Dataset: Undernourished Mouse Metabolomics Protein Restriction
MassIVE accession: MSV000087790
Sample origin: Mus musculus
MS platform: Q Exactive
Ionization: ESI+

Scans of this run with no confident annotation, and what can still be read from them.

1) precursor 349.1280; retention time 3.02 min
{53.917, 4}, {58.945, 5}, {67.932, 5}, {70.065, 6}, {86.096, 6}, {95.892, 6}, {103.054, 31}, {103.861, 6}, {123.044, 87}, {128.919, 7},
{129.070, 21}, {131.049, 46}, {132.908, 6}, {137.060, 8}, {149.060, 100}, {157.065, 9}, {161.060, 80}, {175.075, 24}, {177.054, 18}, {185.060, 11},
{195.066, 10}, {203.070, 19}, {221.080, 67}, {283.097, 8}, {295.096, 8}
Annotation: Ion formula probably C18H21O7+. (p = 0.81).
Annotated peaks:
  295.096: C18H15O4+
  283.097: C17H15O4+
  221.080: C12H13O4+
  203.070: C12H11O3+
  195.066: C10H11O4+
  185.060: C12H9O2+
  177.054: C10H9O3+
  175.075: C11H11O2+
  161.060: C10H9O2+
  157.065: C11H9O+
  149.060: C9H9O2+
  137.060: C8H9O2+
  131.049: C9H7O+
  129.070: C10H9+
  123.044: C7H7O2+
  103.054: C8H7+

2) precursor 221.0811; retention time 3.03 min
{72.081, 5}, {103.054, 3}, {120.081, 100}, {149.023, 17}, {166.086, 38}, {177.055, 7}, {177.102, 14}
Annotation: Small ions: 72.081 C4H10N+.

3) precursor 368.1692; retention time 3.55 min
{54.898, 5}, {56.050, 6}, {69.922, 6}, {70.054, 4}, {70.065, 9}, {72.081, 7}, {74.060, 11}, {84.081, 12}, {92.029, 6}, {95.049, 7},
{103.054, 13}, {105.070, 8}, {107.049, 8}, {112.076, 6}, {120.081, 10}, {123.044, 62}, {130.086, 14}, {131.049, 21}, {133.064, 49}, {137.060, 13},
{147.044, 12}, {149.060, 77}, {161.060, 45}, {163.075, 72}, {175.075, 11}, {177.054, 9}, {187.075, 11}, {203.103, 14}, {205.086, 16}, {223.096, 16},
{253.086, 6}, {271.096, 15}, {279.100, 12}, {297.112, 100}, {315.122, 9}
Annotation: Ion C18H26NO7+, likely [M+NH4]+ of C18H22O7; structure open. A better scan would help confirm this. (p = 0.85).
Annotated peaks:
  315.122: C18H19O5+
  297.112: C18H17O4+
  279.100: C18H15O3+
  271.096: C16H15O4+
  253.086: C16H13O3+
  223.096: C12H15O4+
  205.086: C12H13O3+
  187.075: C12H11O2+
  177.054: C10H9O3+
  175.075: C11H11O2+
  163.075: C10H11O2+
  161.060: C10H9O2+
  149.060: C9H9O2+
  147.044: C9H7O2+
  137.060: C8H9O2+
  133.064: C9H9O+
  131.049: C9H7O+
  123.044: C7H7O2+
  107.049: C7H7O+
  105.070: C8H9+
  103.054: C8H7+
  95.049: C6H7O+
Ranked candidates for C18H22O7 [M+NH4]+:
  Oc1ccc(C(O)C(O)COCC(O)C(O)c2ccc(O)cc2)cc1, p=17%
  not listed, p=83%
